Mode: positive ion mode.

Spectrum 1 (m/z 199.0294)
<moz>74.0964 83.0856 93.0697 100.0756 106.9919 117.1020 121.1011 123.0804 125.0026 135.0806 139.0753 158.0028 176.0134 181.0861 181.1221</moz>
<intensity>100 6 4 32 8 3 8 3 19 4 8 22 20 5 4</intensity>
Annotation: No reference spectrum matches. Formula: undetermined. Retention time: 375 s.

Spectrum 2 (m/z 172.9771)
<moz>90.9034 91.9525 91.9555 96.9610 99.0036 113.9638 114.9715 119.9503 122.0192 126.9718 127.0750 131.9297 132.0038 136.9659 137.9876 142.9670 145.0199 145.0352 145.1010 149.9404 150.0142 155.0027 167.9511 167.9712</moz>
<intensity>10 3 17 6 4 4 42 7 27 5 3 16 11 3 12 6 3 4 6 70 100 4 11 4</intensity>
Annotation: Likely inorganic or metal-containing ion. Retention time: 381 s.

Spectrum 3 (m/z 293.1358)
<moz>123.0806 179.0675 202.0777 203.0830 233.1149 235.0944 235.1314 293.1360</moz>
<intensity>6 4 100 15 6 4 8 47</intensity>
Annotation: Ion formula C14H22NaO5+; adduct and structure open. This ion alone may not settle the call. Much of the strong signal is not assigned to this ion. Retention time: 379 s.

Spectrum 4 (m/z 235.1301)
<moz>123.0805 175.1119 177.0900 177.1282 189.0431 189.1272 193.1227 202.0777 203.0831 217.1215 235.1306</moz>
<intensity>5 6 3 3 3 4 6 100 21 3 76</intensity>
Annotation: Ion formula C12H20NaO3+; adduct and structure open. This ion alone may not settle the call. Much of the strong signal is not assigned to this ion. Retention time: 380 s.

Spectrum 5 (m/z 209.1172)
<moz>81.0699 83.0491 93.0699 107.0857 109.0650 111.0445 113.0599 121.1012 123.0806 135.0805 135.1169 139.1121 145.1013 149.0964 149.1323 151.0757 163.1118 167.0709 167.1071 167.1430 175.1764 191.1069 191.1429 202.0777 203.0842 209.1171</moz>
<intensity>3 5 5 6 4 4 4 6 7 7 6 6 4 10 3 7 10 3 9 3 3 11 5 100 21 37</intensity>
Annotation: Ion formula C12H17O3+; adduct and structure open. Much of the strong signal is not assigned to this ion. Retention time: 382 s.

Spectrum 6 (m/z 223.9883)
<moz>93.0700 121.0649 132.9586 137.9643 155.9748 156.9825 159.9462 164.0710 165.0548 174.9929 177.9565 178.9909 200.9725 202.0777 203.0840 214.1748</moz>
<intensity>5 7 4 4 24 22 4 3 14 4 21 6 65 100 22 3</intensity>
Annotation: Likely metal adduct ion. Retention time: 377 s.

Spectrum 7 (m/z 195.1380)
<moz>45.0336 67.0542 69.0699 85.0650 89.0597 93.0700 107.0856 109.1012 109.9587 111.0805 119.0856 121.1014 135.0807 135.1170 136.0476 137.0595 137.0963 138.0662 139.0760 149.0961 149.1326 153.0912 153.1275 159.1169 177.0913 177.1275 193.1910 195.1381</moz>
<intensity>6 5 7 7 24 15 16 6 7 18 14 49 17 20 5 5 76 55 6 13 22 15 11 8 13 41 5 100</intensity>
<annotation>"C2H5O+" "C5H7+" "C5H9+" "C5H9O+" "" "C7H9+" "C8H11+ loss of C4H8O2" "C8H13+ loss of C4H6O2" "" "C7H11O+ loss of C5H8O" "C9H11+ loss of C3H8O2" "C9H13+ loss of C3H6O2" "C9H11O+ loss of C3H8O" "C10H15+ loss of C2H4O2" "" "C8H9O2+ loss of C4H10" "C9H13O+ loss of C3H6O" "" "C8H11O2+ loss of C4H8" "C10H13O+ loss of C2H6O" "C11H17+ loss of CH2O2" "C9H13O2+ loss of C3H6" "C10H17O+ loss of C2H2O" "C12H15+ loss of 2 H2O" "" "C12H17O+ loss of H2O" "" "C12H19O2+ (precursor)"</annotation>
Annotation: Likely formula C12H18O2 ([M+H]+, ion C12H19O2+). Retention time: 378 s.

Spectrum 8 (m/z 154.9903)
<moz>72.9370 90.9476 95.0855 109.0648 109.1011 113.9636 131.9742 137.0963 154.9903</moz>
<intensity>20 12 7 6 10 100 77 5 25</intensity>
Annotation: Likely iron adduct ion: FeC4H7N2O+. Retention time: 373 s.

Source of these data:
Acquired on: Orbitrap Exploris 480
Study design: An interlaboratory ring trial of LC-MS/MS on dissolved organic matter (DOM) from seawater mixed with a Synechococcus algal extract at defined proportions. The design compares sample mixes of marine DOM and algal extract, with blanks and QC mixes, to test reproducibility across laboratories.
Run type: blank
Method: Pos mode, MS2, Orbitrap Exploris 480, C18
Dataset: DOM Interlab Ring Trial LCMS - Lab 26
Keywords: LCMS, DOM, Algal, Interlab
